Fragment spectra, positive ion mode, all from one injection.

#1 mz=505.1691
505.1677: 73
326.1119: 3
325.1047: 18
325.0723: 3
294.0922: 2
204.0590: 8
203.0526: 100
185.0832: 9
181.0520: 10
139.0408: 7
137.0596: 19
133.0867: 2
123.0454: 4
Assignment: Tentatively Hovetrichoside A, COc1cc(C(CO)C(OC2OC(CO)C(O)C(O)C2O)c2ccc(O)c(OC)c2)ccc1O or a related isomer (C23H30O11, [M+Na]+). (p = 0.62). RT = 1.7 min.
Ranked candidates for C23H30O11 [M+Na]+: Hovetrichoside A, COc1cc(C(CO)C(OC2OC(CO)C(O)C(O)C2O)c2ccc(O)c(OC)c2)ccc1O: 0.62; other: 0.38
Annotated peaks: 137.0596: C8H9O2+; 203.0526: C6H12NaO6+; 325.1047: C17H18NaO5+; 505.1677: precursor

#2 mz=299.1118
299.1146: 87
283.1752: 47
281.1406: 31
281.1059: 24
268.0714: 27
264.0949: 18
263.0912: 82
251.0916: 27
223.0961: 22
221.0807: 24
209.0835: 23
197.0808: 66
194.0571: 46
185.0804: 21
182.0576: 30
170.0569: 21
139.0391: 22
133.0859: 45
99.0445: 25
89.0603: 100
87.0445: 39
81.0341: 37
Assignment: The ion is C14H19O7+. A better scan would help confirm this. (p = 0.92). RT = 1.7 min.
Annotated peaks: 81.0341: C5H5O+; 87.0445: C4H7O2+; 89.0603: C4H9O2+; 99.0445: C5H7O2+; 133.0859: C6H13O3+; 139.0391: C7H7O3+; 170.0569: C8H10O4+•; 182.0576: C9H10O4+•; 185.0804: C9H13O4+; 194.0571: C10H10O4+•; 197.0808: C10H13O4+; 221.0807: C12H13O4+ loss of C2H6O3; 223.0961: C12H15O4+ loss of C2H4O3; 251.0916: C13H15O5+ loss of CH4O2; 263.0912: C14H15O5+ loss of 2 H2O; 299.1146: precursor

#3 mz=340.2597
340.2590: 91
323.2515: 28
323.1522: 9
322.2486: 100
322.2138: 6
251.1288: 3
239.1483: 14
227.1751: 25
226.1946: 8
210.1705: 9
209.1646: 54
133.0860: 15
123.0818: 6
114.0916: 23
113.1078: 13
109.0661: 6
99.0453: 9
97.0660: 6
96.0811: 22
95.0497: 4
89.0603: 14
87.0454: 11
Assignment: Ion C18H34N3O3+, likely [M+H]+ of C18H33N3O3; structure open. (p = 0.87). RT = 2.0 min.
Ranked candidates: O=C1CCCCCNC(=O)CCCCCNC(=O)CCCCCN1 as [M+H]+: 0.47; 6-[6-(6-aminohexanoylamino)hexanoylamino]hexanoic acid, NCCCCCC(=O)NCCCCCC(=O)NCCCCCC(=O)O as [M+H-H2O]+: 0.09; other: 0.44
Annotated peaks: 95.0497: C6H7O+; 96.0811: C6H10N+; 113.1078: C6H13N2+; 114.0916: C6H12NO+; 209.1646: C12H21N2O+; 227.1751: C12H23N2O2+; 322.2486: C18H32N3O2+ loss of H2O; 340.2590: precursor

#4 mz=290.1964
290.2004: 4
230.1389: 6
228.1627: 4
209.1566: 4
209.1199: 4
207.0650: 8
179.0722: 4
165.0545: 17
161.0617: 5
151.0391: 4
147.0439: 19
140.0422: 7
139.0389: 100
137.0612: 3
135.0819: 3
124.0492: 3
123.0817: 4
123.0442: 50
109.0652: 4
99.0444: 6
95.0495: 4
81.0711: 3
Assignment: Ion C14H28NO5+, likely [M+NH4]+ of C14H24O5; structure open. A better scan would help confirm this. (p = 0.72). RT = 2.0 min.
Annotated peaks: 95.0495: C6H7O+; 99.0444: C5H7O2+; 109.0652: C7H9O+; 123.0442: C7H7O2+; 139.0389: C7H7O3+; 147.0439: C9H7O2+; 151.0391: C8H7O3+; 230.1389: C11H20NO4+ loss of C3H8O

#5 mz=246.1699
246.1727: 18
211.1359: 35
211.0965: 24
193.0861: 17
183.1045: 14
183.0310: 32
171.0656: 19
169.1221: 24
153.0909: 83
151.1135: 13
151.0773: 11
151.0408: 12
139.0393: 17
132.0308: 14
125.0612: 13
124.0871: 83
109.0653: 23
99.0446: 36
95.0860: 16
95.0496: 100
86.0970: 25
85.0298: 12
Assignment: The ion is C12H24NO4+. A better scan would help confirm this. RT = 1.8 min

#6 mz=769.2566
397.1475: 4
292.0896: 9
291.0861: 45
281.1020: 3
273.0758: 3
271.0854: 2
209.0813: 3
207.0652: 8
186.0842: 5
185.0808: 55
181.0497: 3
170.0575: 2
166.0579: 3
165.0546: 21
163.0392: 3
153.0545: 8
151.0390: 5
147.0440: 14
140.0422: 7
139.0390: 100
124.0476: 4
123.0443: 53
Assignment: Ion formula probably C35H45O19+. (p = 0.67). RT = 1.8 min.
Annotated peaks: 123.0443: C7H7O2+; 139.0390: C7H7O3+; 147.0440: C9H7O2+; 151.0390: C8H7O3+; 153.0545: C8H9O3+; 165.0546: C9H9O3+; 185.0808: C9H13O4+; 207.0652: C11H11O4+; 291.0861: C15H15O6+

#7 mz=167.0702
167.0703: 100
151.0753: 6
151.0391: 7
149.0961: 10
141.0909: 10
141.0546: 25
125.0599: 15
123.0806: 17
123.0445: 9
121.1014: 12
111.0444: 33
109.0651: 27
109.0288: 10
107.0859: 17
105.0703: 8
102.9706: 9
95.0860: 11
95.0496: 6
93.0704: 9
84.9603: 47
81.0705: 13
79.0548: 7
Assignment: The ion is C9H11O3+. (p = 1.00). RT = 1.8 min.
Annotated peaks: 79.0548: C6H7+ loss of C3H4O3; 81.0705: C6H9+ loss of C3H2O3; 93.0704: C7H9+ loss of C2H2O3; 95.0496: C6H7O+ loss of C3H4O2; 95.0860: C7H11+ loss of C2O3; 105.0703: C8H9+ loss of CH2O3; 109.0288: C6H5O2+ loss of C3H6O; 109.0651: C7H9O+ loss of C2H2O2; 111.0444: C6H7O2+ loss of C3H4O; 123.0445: C7H7O2+ loss of C2H4O; 125.0599: C7H9O2+ loss of C2H2O; 141.0546: C7H9O3+ loss of C2H2; 151.0391: C8H7O3+ loss of CH4; 167.0703: precursor

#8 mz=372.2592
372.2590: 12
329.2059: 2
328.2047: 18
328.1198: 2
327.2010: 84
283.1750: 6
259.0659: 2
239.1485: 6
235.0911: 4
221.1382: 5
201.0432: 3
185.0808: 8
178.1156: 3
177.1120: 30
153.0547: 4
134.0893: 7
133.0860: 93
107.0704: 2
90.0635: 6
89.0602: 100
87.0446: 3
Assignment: Ion C16H38NO8+, likely [M+NH4]+ of C16H34O8; structure open. (p = 0.87). RT = 1.9 min.
Ranked candidates for C16H34O8 [M+NH4]+: CCOCCOCCOCCOCCOCCOCCOCCO: 0.30; CCC(O)COCCOCCOCCOCCOCCOCCO: 0.05; other: 0.65
Annotated peaks: 89.0602: C4H9O2+; 133.0860: C6H13O3+; 177.1120: C8H17O4+; 185.0808: C9H13O4+; 239.1485: C10H23O6+; 283.1750: C12H27O7+ loss of C4H11NO; 327.2010: C14H31O8+ loss of C2H7N; 372.2590: precursor

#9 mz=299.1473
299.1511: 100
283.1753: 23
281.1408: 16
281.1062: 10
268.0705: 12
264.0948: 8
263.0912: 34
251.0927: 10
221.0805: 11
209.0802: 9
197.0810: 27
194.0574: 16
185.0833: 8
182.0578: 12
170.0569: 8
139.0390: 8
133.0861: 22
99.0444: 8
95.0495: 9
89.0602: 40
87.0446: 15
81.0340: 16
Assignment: Ion formula probably C15H23O6+. The call may need more than this one scan. (p = 0.55). RT = 1.7 min.
Annotated peaks: 81.0340: C5H5O+; 87.0446: C4H7O2+; 89.0602: C4H9O2+; 95.0495: C6H7O+; 99.0444: C5H7O2+; 133.0861: C6H13O3+; 139.0390: C7H7O3+; 170.0569: C8H10O4+•; 182.0578: C9H10O4+•; 194.0574: C10H10O4+•; 197.0810: C10H13O4+; 209.0802: C11H13O4+ loss of C4H10O2; 221.0805: C12H13O4+ loss of C3H10O2; 251.0927: C13H15O5+ loss of C2H8O; 299.1511: precursor

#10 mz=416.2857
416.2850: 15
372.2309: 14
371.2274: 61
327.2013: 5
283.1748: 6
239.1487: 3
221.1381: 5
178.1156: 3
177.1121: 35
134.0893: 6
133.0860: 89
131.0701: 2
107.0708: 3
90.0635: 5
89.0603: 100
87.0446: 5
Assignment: Ion C18H42NO9+, likely [M+NH4]+ of C18H38O9; structure open. Class: Organooxygen compounds. (p = 0.84). RT = 2.0 min.
Ranked candidates for C18H38O9 [M+NH4]+: 3,6,9,12,15,18,21,24-octaoxahexacosan-1-ol, CCOCCOCCOCCOCCOCCOCCOCCOCCO: 0.41; other: 0.59
Annotated peaks: 87.0446: C4H7O2+; 89.0603: C4H9O2+; 133.0860: C6H13O3+; 177.1121: C8H17O4+; 221.1381: C10H21O5+; 283.1748: C12H27O7+; 327.2013: C14H31O8+ loss of C4H11NO; 371.2274: C16H35O9+ loss of C2H7N; 416.2850: precursor

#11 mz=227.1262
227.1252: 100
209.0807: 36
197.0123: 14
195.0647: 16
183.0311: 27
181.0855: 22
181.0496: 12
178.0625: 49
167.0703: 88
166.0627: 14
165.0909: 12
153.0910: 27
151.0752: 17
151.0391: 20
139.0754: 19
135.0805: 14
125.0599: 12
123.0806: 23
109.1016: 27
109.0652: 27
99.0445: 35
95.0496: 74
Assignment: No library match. Formula: undetermined. Mass differences fit C2H6O to 181.0855. By mass alone: 125.0599 C7H9O2+, 109.1016 C8H13+, 109.0652 C7H9O+. RT = 1.8 min

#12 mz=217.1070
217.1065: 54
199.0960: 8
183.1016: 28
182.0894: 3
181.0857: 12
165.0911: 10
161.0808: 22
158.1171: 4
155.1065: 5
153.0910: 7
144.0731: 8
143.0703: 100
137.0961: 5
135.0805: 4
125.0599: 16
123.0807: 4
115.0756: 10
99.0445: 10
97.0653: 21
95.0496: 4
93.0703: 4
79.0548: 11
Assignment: Ion C10H17O5+, likely [M+H]+ of C10H16O5; structure open. (p = 0.77). RT = 1.8 min.
Annotated peaks: 79.0548: C6H7+; 95.0496: C6H7O+; 97.0653: C6H9O+; 99.0445: C5H7O2+; 115.0756: C6H11O2+; 125.0599: C7H9O2+ loss of C3H8O3; 137.0961: C9H13O+ loss of CH4O4; 143.0703: C7H11O3+ loss of C3H6O2; 153.0910: C9H13O2+ loss of CH2O2 + H2O; 155.1065: C9H15O2+ loss of CH2O3; 161.0808: C7H13O4+ loss of C3H4O; 181.0857: C10H13O3+ loss of 2 H2O; 199.0960: C10H15O4+ loss of H2O; 217.1065: precursor

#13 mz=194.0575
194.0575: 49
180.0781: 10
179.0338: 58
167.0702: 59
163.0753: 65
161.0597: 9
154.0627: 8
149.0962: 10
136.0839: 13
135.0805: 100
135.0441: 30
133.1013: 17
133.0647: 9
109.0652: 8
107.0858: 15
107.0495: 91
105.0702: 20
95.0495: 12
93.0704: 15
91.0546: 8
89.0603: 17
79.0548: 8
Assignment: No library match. Formula: undetermined. By mass alone: 95.0495 C6H7O+, 91.0546 C7H7+, 89.0603 C4H9O2+, 79.0548 C6H7+. RT = 1.9 min

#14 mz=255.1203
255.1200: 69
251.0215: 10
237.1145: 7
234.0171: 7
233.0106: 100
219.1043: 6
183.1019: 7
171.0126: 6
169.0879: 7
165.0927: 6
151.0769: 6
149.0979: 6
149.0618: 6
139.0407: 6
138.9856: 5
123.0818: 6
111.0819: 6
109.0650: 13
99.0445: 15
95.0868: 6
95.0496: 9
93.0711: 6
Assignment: Ion formula probably C11H20NaO5+. The call may need more than this one scan. Much of the strong signal is not assigned to this ion. RT = 1.7 min

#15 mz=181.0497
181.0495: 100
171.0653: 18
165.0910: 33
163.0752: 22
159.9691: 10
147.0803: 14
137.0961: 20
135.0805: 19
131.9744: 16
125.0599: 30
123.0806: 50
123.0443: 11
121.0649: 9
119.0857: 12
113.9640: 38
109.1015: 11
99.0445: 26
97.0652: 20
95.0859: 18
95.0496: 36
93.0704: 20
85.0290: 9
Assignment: The ion is C9H9O4+. Much of the strong signal is not assigned to this ion. RT = 1.8 min

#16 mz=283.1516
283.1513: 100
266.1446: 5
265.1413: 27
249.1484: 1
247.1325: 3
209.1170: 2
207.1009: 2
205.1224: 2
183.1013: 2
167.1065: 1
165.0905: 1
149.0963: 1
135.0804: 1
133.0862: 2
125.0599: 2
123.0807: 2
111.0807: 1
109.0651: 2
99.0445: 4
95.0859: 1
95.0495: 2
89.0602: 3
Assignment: Ion C13H24NaO5+, likely [M+Na]+ of C13H24O5; structure open. (p = 0.83). RT = 2.0 min.
Annotated peaks: 89.0602: C4H9O2+; 95.0495: C6H7O+; 95.0859: C7H11+; 99.0445: C5H7O2+; 109.0651: C7H9O+; 111.0807: C7H11O+; 125.0599: C7H9O2+; 133.0862: C6H13O3+; 149.0963: C10H13O+; 165.0905: C10H13O2+; 167.1065: C10H15O2+; 183.1013: C10H15O3+; 205.1224: C13H17O2+ loss of H7NaO3; 209.1170: C12H17O3+ loss of CH7NaO2; 265.1413: C13H22NaO4+ loss of H2O; 283.1513: precursor

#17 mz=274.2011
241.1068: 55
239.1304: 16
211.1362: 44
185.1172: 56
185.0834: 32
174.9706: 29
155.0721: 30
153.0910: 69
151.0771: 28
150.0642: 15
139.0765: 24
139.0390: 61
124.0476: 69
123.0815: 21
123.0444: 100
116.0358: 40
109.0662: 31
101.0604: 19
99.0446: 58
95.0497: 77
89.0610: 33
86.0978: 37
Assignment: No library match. Formula: undetermined. By mass alone: 101.0604 C5H9O2+, 99.0446 C5H7O2+. RT = 1.7 min

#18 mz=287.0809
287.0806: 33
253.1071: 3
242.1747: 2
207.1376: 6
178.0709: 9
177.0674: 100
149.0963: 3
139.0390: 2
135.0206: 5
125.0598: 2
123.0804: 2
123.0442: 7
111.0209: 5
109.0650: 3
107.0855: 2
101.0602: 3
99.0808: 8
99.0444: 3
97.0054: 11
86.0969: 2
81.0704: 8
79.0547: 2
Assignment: Tentatively CCC1(COP(C)(=O)OC)COP(C)(=O)OC1 or a related isomer (C9H20O6P2, [M+H]+). (p = 0.51). RT = 2.0 min.
Ranked candidates for C9H20O6P2 [M+H]+: CCC1(COP(C)(=O)OC)COP(C)(=O)OC1: 0.38; COP1(=O)OC(C)(P(=O)(OC)OC)CC1(C)C: 0.06; other: 0.56
Annotated peaks: 81.0704: C6H9+; 97.0054: CH6O3P+; 99.0808: C6H11O+; 111.0209: C2H8O3P+; 123.0442: C7H7O2+; 135.0206: C4H8O3P+; 177.0674: C7H14O3P+; 287.0806: precursor

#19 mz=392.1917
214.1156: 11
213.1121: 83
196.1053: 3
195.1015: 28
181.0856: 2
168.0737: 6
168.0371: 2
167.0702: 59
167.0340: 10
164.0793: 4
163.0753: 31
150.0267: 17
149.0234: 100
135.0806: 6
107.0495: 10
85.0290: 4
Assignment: Tentatively Dihydrosyringin, COc1cc(CCCO)cc(OC)c1OC1OC(CO)C(O)C(O)C1O or a related isomer (C17H26O9, [M+NH4]+). (p = 0.62). RT = 1.8 min.
Ranked candidates for C17H26O9 [M+NH4]+: Dihydrosyringin, COc1cc(CCCO)cc(OC)c1OC1OC(CO)C(O)C(O)C1O: 0.62; other: 0.38
Annotated peaks: 107.0495: C7H7O+; 149.0234: C8H5O3+; 163.0753: C10H11O2+; 167.0340: C8H7O4+; 167.0702: C9H11O3+; 195.1015: C11H15O3+; 213.1121: C11H17O4+

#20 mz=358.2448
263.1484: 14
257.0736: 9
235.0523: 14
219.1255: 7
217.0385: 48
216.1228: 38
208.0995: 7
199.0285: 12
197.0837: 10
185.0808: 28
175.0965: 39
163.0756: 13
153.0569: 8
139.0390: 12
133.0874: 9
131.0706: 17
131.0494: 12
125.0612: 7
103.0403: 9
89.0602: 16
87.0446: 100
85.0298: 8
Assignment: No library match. Formula: undetermined. By mass alone: 131.0706 C6H11O3+, 89.0602 C4H9O2+, 87.0446 C4H7O2+. RT = 1.8 min

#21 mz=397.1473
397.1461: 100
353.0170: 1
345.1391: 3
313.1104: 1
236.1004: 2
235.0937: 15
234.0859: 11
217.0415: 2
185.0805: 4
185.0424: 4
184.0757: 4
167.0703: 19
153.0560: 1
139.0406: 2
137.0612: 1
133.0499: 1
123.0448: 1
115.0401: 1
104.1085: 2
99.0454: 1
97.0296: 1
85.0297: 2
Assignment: Ion C17H26NaO9+, likely [M+Na]+ of C17H26O9; structure open. (p = 0.77). RT = 1.8 min.
Ranked candidates for C17H26O9 [M+Na]+: Dihydrosyringin, COc1cc(CCCO)cc(OC)c1OC1OC(CO)C(O)C(O)C1O: 0.25; other: 0.75
Annotated peaks: 115.0401: C5H7O3+; 123.0448: C7H7O2+; 133.0499: C5H9O4+; 167.0703: C9H11O3+; 185.0424: C6H10NaO5+; 185.0805: C9H13O4+; 234.0859: C11H15NaO4+•; 235.0937: C11H16NaO4+; 397.1461: precursor

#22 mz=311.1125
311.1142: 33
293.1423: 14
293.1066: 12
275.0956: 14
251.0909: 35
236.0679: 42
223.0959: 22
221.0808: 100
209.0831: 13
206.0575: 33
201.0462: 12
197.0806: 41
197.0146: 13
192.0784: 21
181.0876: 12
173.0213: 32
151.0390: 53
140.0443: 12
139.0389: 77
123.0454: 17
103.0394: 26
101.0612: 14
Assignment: Ion formula probably C15H19O7+. A better scan would help confirm this. (p = 0.88). RT = 1.8 min.
Annotated peaks: 103.0394: C4H7O3+; 139.0389: C7H7O3+; 151.0390: C8H7O3+; 192.0784: C11H12O3+•; 197.0806: C10H13O4+; 206.0575: C11H10O4+•; 221.0808: C12H13O4+ loss of C3H6O3; 223.0959: C12H15O4+ loss of C3H4O3; 236.0679: C12H12O5+•; 251.0909: C13H15O5+ loss of C2H4O2; 311.1142: precursor

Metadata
Source given for the study: environmental samples
MS platform: Q-Exactive
Preparation in this study: Swabs of environmental surfaces, extracted and analysed by untargeted LC-MS/MS on a Q-Exactive.
Run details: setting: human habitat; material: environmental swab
Data set: MS Human Habitat Group 2
